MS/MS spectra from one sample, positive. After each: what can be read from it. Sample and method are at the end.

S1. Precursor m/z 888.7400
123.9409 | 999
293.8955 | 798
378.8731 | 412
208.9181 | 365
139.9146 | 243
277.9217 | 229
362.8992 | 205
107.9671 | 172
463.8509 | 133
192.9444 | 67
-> Probably not a sample metabolite as such: salt cluster ion, N10O30Na10K+. It comes off at 3.5 min.

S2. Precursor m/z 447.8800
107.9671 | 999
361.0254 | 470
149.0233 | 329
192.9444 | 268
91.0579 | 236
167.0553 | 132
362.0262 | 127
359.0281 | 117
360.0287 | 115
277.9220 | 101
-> No formula scored well. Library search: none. It comes off at 4.2 min.

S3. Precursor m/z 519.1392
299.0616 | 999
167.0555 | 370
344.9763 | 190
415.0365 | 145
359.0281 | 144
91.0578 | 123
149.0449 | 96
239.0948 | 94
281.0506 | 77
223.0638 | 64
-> Likely siloxane background ion. It comes off at 4.9 min.

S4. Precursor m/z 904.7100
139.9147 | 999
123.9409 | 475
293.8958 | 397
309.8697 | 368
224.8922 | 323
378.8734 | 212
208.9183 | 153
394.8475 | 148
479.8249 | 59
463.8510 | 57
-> Probably not a sample metabolite as such: salt cluster ion, N10O30Na9K2+. It comes off at 3.5 min.

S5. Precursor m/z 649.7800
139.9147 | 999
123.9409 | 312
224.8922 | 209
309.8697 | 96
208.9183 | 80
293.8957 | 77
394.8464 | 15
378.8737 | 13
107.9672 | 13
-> Likely inorganic or metal-containing ion. It comes off at 3.9 min.

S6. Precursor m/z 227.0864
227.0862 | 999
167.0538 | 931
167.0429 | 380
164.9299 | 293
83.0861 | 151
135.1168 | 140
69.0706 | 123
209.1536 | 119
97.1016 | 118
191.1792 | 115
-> Fragments with one fitting formula: 135.1168 C10H15+, 97.1016 C7H13+, 83.0861 C6H11+, 69.0706 C5H9+. No formula scored well. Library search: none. It comes off at 4.4 min.

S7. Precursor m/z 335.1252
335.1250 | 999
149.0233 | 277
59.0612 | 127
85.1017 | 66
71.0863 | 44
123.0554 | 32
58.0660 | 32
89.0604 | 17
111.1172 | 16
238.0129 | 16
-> Fragments with one fitting formula: 111.1172 C8H15+, 89.0604 C4H9O2+, 85.1017 C6H13+, 71.0863 C5H11+, 59.0612 C2H7N2+, 58.0660 C3H8N+. No formula scored well. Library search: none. It comes off at 6.0 min.

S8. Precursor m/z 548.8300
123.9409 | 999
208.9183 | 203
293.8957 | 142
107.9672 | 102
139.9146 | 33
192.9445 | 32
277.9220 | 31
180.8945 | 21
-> Likely inorganic or metal-containing ion. It comes off at 4.1 min.

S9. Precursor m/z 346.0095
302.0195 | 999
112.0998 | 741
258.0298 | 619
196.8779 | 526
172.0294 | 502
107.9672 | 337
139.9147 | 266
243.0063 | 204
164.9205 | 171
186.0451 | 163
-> Losses from the precursor: CO2 to 302.0195. No formula scored well. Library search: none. It comes off at 4.1 min.

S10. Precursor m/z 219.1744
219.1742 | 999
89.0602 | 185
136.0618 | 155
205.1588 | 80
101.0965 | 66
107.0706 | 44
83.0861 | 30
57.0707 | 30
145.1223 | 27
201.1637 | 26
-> Composition C15H23O+; not identified further. It comes off at 6.8 min.

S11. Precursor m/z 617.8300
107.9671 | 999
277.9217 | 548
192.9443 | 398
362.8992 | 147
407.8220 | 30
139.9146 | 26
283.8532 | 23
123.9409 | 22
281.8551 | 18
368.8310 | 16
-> Likely inorganic or metal-containing ion. It comes off at 3.8 min.

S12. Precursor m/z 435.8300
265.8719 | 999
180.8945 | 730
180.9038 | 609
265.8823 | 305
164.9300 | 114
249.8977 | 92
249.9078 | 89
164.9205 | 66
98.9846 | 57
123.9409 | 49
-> Likely inorganic or metal-containing ion. It comes off at 4.0 min.

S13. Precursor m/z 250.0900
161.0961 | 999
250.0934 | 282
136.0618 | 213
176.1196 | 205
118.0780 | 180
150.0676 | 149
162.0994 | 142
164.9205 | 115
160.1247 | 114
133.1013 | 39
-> Ranked ion formulas (unconfirmed): C13H16NO2S+ 0.87. The first would be C13H15NO2S as [M+H]+. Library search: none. It comes off at 4.3 min.

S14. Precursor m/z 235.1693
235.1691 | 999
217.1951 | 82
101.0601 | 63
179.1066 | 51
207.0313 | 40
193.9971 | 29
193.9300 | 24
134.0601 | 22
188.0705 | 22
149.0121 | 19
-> Composition C15H23O2+; not identified further. It comes off at 6.1 min.

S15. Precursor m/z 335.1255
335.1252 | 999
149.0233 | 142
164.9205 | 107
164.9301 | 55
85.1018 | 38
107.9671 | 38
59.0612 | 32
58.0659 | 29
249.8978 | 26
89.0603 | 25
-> Fragments with one fitting formula: 89.0603 C4H9O2+, 85.1018 C6H13+, 59.0612 C2H7N2+, 58.0659 C3H8N+. Possible markers: 89.0603 (polyethylene glycol unit). No formula scored well. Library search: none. It comes off at 4.6 min.

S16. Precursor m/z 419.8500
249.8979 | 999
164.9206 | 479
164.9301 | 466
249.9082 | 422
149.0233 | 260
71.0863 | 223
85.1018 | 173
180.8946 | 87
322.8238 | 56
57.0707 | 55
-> Likely inorganic or metal-containing ion. It comes off at 4.0 min.

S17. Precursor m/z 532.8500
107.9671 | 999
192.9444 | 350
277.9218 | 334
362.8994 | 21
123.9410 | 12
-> Likely inorganic or metal-containing ion. It comes off at 3.7 min.

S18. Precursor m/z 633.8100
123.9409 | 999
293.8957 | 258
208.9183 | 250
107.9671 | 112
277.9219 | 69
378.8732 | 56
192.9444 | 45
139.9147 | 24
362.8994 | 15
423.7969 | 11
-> Likely inorganic or metal-containing ion. It comes off at 3.9 min.

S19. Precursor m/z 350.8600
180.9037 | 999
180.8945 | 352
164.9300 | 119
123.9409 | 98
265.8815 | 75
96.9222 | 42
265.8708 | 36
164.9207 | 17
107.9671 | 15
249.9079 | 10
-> Likely inorganic or metal-containing ion. It comes off at 3.7 min.

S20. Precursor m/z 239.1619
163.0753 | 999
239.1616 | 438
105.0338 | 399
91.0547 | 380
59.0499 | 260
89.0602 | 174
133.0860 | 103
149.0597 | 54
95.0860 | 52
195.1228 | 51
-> Ion C12H24NaO3+, likely [M+Na]+ of C12H24O3; structure open. It comes off at 4.5 min.

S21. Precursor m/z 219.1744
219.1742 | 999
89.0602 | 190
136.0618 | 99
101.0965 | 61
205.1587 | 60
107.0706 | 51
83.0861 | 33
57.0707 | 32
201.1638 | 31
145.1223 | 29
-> Composition C15H23O+; not identified further. It comes off at 6.0 min.

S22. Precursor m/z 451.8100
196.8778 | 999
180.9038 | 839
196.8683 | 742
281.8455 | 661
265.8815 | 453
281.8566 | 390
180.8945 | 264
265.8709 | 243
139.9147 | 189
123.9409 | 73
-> Likely inorganic or metal-containing ion. It comes off at 3.8 min.

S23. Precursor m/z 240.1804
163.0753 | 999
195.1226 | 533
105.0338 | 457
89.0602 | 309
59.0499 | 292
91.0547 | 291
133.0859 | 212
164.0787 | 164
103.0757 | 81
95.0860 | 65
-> Best ion formula, uncertain: C10H26NO5+. This spectrum alone may not be enough to confirm it. It comes off at 6.0 min.

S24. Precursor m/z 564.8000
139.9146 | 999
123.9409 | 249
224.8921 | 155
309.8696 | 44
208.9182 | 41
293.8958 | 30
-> Likely inorganic or metal-containing ion. It comes off at 3.9 min.

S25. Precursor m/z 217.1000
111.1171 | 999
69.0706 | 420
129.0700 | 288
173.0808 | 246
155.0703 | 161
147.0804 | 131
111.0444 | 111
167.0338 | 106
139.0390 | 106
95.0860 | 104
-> Fragments with one fitting formula: 129.0700 C10H9+, 111.1171 C8H15+, 111.0444 C6H7O2+, 95.0860 C7H11+, 69.0706 C5H9+. No formula scored well. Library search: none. It comes off at 5.6 min.

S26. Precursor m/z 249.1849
161.0960 | 999 = C11H13O+
164.9205 | 653
164.9298 | 260
176.1196 | 208 = C12H16O+•
118.0779 | 163 = C9H10+•
150.0675 | 143 = C9H10O2+•
249.1848 | 127 = precursor
160.1246 | 116 = C12H16+•
133.1012 | 39
162.0993 | 27
-> Ion C16H25O2+, likely [M+H]+ of C16H24O2; structure open. It comes off at 4.0 min.

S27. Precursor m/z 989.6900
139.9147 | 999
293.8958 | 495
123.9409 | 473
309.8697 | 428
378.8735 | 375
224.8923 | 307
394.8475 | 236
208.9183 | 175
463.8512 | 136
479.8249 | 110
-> Probably not a sample metabolite as such: salt cluster ion, N11O33Na10K2+. It comes off at 3.5 min.

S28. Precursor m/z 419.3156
149.0233 | 999 = C8H5O3+
71.0862 | 899 = C5H11+
85.1017 | 629 = C6H13+
57.0707 | 261 = C4H9+
167.0340 | 80 = C8H7O4+
162.9978 | 69
127.1482 | 36
164.9203 | 32
249.8977 | 30
335.1246 | 16
-> Ion C26H43O4+, likely [M+H]+ of C26H42O4; structure open. Class: Benzene and substituted derivatives. It comes off at 4.7 min.
Chance of each structure for C26H42O4 [M+H]+: Diisononyl phthalate, CC(C)CCCCCCOC(=O)c1ccccc1C(=O)OCCCCCCC(C)C (0.30) | Bis(3,5,5-trimethylhexyl) phthalate, CC(CCOC(=O)c1ccccc1C(=O)OCCC(C)CC(C)(C)C)CC(C)(C)C (0.05) | bis(2,4-dimethylheptyl) benzene-1,2-dicarboxylate, CCCC(C)CC(C)COC(=O)c1ccccc1C(=O)OCC(C)CC(C)CCC (0.03) | none of these (0.62)

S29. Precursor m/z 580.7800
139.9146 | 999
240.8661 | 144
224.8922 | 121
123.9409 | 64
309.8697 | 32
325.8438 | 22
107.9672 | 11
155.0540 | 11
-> Likely inorganic or metal-containing ion. It comes off at 3.7 min.

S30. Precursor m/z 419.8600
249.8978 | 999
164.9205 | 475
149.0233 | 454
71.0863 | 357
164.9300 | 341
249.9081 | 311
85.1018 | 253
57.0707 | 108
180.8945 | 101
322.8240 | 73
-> Likely inorganic or metal-containing ion. It comes off at 4.1 min.

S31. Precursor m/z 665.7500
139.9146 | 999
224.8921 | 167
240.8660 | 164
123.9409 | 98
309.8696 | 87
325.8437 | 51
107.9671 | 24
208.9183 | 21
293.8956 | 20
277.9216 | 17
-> Likely inorganic or metal-containing ion. It comes off at 3.4 min.

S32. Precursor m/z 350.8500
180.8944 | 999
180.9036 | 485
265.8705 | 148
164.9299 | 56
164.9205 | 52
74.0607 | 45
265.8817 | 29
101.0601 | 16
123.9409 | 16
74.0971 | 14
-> Likely inorganic or metal-containing ion. It comes off at 4.0 min.

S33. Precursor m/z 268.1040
136.0617 | 999 = C5H6N5+
268.1038 | 133 = precursor
98.9846 | 123
195.1015 | 90
95.0859 | 17
155.0467 | 15
109.1015 | 15
137.0650 | 14
81.0704 | 13
177.0909 | 13
-> Likely Adenosine, Nc1ncnc2c1ncn2C1OC(CO)C(O)C1O or a close isomer (C10H13N5O4, [M+H]+). It comes off at 4.9 min.
Chance of each structure for C10H13N5O4 [M+H]+: Adenosine, Nc1ncnc2c1ncn2C1OC(CO)C(O)C1O (0.30) | none of these (0.70)

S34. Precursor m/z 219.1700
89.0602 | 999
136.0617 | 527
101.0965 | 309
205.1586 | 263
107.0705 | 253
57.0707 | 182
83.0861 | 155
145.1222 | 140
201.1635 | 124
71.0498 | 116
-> Fragments with one fitting formula: 107.0705 C4H11O3+, 101.0965 C6H13O+, 89.0602 C4H9O2+, 83.0861 C6H11+, 71.0498 C4H7O+, 57.0707 C4H9+. Possible markers: 89.0602 (polyethylene glycol unit). No formula scored well. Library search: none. It comes off at 6.2 min.

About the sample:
Organism: Aspergillus nidulans
Instrument: Q Exactive
Preparation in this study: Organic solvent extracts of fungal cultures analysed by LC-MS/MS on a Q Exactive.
Study design: Aspergillus nidulans wild type is compared with a strain in which the histone deacetylase RpdA is knocked down, to see how HDAC loss changes the secondary metabolome. Three biological replicates of each strain were extracted with organic solvent.
Extract: organic solvent extract
Strain: FGSC A4
Genotype: wild type
Project: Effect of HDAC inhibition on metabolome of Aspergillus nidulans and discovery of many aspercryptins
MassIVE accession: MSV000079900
